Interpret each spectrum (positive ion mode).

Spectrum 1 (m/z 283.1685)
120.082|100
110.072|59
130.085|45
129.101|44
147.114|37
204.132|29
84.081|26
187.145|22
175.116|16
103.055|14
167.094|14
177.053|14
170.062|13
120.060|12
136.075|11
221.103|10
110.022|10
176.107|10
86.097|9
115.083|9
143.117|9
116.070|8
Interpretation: Fragments with one fitting formula: 103.055 C8H7+, 84.081 C5H10N+. Commonly read as 84.081 (lysine or pipecolate immonium), though other structures fit. tR 217 s.

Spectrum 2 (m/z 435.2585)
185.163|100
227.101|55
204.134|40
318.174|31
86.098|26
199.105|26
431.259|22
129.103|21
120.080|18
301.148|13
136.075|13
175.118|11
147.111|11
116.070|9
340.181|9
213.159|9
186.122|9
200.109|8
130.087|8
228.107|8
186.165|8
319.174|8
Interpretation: Fragments with one fitting formula: 130.087 C6H12NO2+, 116.070 C5H10NO2+. tR 221 s.

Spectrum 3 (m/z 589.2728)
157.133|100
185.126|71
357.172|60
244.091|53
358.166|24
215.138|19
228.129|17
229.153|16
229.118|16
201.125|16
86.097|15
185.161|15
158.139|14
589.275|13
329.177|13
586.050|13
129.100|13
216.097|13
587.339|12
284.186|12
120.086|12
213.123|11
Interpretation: Fragments with one fitting formula: 86.097 C5H12N+. tR 218 s.

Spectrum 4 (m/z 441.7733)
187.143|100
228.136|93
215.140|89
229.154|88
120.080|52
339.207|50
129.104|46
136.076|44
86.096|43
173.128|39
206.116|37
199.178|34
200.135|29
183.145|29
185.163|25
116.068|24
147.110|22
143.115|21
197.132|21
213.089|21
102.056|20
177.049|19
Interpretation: Fragments with one fitting formula: 136.076 C8H10NO+, 120.080 C8H10N+, 86.096 C5H12N+. Commonly read as 136.076 (tyrosine immonium), 120.080 (phenylalanine immonium), 86.096 (leucine or isoleucine immonium), though other structures fit. tR 223 s.

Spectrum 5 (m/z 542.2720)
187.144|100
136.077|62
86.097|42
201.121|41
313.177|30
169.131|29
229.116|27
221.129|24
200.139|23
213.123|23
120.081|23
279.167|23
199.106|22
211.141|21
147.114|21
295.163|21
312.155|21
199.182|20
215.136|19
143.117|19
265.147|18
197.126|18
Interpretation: Fragments with one fitting formula: 120.081 C8H10N+. Commonly read as 120.081 (phenylalanine immonium), though other structures fit. tR 215 s.

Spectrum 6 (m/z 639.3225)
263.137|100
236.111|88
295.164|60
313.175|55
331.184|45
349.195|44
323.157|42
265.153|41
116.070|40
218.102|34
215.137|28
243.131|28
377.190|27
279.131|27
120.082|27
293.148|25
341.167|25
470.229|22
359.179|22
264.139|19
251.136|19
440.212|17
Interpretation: Tentative composition C30H47N4O11+. tR 217 s.
Assigned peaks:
470.229 C27H34O7+•
440.212 C18H34NO11+
377.190 C16H29N2O8+
359.179 C16H27N2O7+
331.184 C15H27N2O6+
313.175 C15H25N2O5+
295.164 C15H23N2O4+
293.148 C15H21N2O4+
279.131 C14H19N2O4+
265.153 C14H21N2O3+
263.137 C14H19N2O3+
218.102 C9H16NO5+
215.137 C10H19N2O3+
116.070 C5H10NO2+
Possible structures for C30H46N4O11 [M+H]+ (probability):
CC(C)CC(NC(=O)C(NCC(=O)C(O)C(O)C(O)CO)C(C)O)C(=O)NC(Cc1ccccc1)C(=O)N1CCCC1C(=O)O (in silico): 14%
not listed: 86%

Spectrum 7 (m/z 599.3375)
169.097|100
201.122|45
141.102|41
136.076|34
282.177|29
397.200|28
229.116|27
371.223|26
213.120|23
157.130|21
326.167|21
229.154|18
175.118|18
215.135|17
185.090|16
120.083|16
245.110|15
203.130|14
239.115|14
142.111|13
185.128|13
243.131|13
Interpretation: C27H47N6O9+; most likely C27H46N6O9 as [M+H]+. No structure assigned. Class: Polypeptides. A better scan would help confirm this. tR 220 s.
Assigned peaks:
371.223 C12H31N6O7+
282.177 C9H24N5O5+
245.110 C5H17N4O7+
243.131 C9H17N5O3+•
229.154 C11H21N2O3+
213.120 C5H17N4O5+
203.130 C13H17NO+•
201.122 C9H17N2O3+
185.128 C9H17N2O2+
185.090 C6H11N5O2+•
175.118 C6H15N4O2+
169.097 C8H13N2O2+
141.102 C7H13N2O+
136.076 C8H10NO+

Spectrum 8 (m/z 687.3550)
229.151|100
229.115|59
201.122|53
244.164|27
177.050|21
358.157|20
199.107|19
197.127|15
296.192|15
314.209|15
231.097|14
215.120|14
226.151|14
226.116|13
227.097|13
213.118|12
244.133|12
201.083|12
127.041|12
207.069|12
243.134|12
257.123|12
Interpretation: No confident match or formula. tR 221 s.

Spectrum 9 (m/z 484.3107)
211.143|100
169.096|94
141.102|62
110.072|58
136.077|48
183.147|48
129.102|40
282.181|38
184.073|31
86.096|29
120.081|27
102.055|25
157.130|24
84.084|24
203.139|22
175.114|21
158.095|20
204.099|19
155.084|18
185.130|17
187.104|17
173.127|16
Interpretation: Fragments with one fitting formula: 120.081 C8H10N+, 102.055 C4H8NO2+, 86.096 C5H12N+. Commonly read as 120.081 (phenylalanine immonium), though other structures fit. tR 214 s.

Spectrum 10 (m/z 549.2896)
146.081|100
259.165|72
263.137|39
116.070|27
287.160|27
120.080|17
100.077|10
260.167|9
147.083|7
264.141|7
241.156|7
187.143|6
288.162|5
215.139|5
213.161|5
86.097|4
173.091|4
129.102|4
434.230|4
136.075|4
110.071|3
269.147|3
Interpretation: Tentative composition C27H41N4O8+. tR 224 s.
Assigned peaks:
287.160 C13H23N2O5+
263.137 C14H19N2O3+
259.165 C12H23N2O4+
215.139 C10H19N2O3+
187.143 C9H19N2O2+
173.091 C7H13N2O3+
146.081 C6H12NO3+
129.102 C6H13N2O+
120.080 C8H10N+
116.070 C5H10NO2+
86.097 C5H12N+

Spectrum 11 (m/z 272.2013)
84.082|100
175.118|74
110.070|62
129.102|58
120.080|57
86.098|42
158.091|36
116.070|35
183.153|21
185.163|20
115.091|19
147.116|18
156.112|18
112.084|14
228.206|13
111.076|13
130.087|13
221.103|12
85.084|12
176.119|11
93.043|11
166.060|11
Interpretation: Fragments with one fitting formula: 147.116 C11H15+, 120.080 C8H10N+. Commonly read as 120.080 (phenylalanine immonium), though other structures fit. tR 233 s.

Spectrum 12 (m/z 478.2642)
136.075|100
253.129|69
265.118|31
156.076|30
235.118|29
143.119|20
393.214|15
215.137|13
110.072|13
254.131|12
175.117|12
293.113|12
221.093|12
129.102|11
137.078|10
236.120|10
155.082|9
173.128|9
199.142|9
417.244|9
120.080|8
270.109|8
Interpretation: Fragments with one fitting formula: 129.102 C6H13N2O+, 120.080 C8H10N+. tR 233 s.

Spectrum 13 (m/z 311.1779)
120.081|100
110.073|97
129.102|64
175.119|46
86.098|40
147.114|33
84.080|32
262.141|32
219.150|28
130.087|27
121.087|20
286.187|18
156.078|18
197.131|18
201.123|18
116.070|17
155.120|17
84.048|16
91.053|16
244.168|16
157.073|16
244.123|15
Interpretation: Fragments with one fitting formula: 129.102 C6H13N2O+, 120.081 C8H10N+, 116.070 C5H10NO2+, 84.080 C5H10N+. Commonly read as 120.081 (phenylalanine immonium), 84.080 (lysine or pipecolate immonium), though other structures fit. Ranked ion formulas (unconfirmed): C16H27N2O2S+ (score 0.08, explains 46%). tR 230 s.

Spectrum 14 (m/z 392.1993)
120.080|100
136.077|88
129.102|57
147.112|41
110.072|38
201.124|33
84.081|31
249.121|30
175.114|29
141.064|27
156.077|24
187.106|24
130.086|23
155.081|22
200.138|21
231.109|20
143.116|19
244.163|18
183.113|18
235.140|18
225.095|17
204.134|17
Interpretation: Fragments with one fitting formula: 147.112 C6H15N2O2+, 130.086 C6H12NO2+, 120.080 C8H10N+, 84.081 C5H10N+. Commonly read as 120.080 (phenylalanine immonium), 84.081 (lysine or pipecolate immonium), though other structures fit. tR 219 s.

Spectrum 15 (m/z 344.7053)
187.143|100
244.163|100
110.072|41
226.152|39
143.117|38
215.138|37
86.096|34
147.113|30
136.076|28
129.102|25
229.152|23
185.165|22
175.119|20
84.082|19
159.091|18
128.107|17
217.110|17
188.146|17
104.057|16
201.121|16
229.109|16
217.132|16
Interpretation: Fragments with one fitting formula: 136.076 C8H10NO+, 129.102 C6H13N2O+, 128.107 C7H14NO+, 86.096 C5H12N+. Commonly read as 136.076 (tyrosine immonium), 86.096 (leucine or isoleucine immonium), though other structures fit. tR 217 s.

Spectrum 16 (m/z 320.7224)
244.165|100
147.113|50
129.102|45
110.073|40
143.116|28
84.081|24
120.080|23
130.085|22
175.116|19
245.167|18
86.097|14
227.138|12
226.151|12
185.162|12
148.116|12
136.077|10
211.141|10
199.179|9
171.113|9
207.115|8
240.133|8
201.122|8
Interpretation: Fragments with one fitting formula: 120.080 C8H10N+, 84.081 C5H10N+. Commonly read as 120.080 (phenylalanine immonium), 84.081 (lysine or pipecolate immonium), though other structures fit. tR 236 s.

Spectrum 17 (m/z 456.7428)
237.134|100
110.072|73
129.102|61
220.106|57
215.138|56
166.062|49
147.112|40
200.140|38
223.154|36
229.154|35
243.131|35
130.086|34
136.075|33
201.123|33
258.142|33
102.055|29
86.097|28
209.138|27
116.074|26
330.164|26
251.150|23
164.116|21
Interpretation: Fragments with one fitting formula: 147.112 C6H15N2O2+, 129.102 C6H13N2O+, 102.055 C4H8NO2+, 86.097 C5H12N+. Commonly read as 86.097 (leucine or isoleucine immonium), though other structures fit. tR 216 s.

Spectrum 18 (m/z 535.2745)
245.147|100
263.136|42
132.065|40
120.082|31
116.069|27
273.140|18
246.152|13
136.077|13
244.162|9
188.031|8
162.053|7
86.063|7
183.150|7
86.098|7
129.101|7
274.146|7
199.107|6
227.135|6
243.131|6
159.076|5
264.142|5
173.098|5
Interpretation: Tentative composition C26H39N4O8+. tR 224 s.
Assigned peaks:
273.140 C7H21N4O7+
245.147 C11H21N2O4+
227.135 C6H19N4O5+
199.107 C9H15N2O3+
183.150 C10H19N2O+
159.076 C6H11N2O3+
132.065 C5H10NO3+
129.101 C6H13N2O+
116.069 C5H10NO2+

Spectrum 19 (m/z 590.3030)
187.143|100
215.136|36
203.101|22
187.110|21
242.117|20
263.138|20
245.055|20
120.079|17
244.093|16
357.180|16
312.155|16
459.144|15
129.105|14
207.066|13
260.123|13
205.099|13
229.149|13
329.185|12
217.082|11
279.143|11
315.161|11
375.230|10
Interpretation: No confident match or formula. tR 230 s.

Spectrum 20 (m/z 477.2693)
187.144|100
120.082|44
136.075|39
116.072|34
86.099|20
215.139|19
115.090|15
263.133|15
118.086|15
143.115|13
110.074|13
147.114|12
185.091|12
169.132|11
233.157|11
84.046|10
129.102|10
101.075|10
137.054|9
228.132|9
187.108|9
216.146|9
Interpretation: Tentative composition C24H37N4O6+. tR 227 s.
Assigned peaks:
263.133 C9H19N4O5+
228.132 C10H18N3O3+
215.139 C10H19N2O3+
187.144 C9H19N2O2+
187.108 C8H15N2O3+
185.091 C8H13N2O3+
169.132 C9H17N2O+
137.054 C3H9N2O4+
136.075 C8H10NO+
129.102 C6H13N2O+
118.086 C5H12NO2+

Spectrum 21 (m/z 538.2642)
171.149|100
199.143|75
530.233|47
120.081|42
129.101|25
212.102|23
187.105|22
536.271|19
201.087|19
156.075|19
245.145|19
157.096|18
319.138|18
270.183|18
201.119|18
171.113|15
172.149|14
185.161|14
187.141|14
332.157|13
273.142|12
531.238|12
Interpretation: Fragments with one fitting formula: 120.081 C8H10N+. Commonly read as 120.081 (phenylalanine immonium), though other structures fit. tR 236 s.

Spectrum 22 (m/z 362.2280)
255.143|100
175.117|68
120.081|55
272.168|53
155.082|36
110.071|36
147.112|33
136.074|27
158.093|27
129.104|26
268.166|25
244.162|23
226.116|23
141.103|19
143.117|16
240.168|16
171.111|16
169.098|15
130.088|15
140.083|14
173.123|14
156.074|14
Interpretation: Fragments with one fitting formula: 147.112 C6H15N2O2+, 120.081 C8H10N+. Commonly read as 120.081 (phenylalanine immonium), though other structures fit. tR 231 s.

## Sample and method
Species: Mus musculus
Acquired on: maXis
Study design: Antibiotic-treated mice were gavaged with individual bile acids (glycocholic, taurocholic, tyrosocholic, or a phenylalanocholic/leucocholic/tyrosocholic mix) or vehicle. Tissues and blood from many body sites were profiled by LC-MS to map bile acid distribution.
Preparation in this study: Frozen tissue extracted with methanol-water (7:3), sulfadimethoxine internal standard; reverse phase C18 LC, ESI positive, maXis Impact HD QTOF.
This injection: background: antibiotic treated (ampicillin, vancomycin, neomycin, metronidazole); extract: methanol-water (7:3); treatment: vehicle gavage; material: ileum; health: healthy; method: C18 reverse phase, ESI positive, maXis Impact HD
Project: Antibiotic Mice All Tissue
Tags: Antibiotics, Bile Acids, Mice tissue
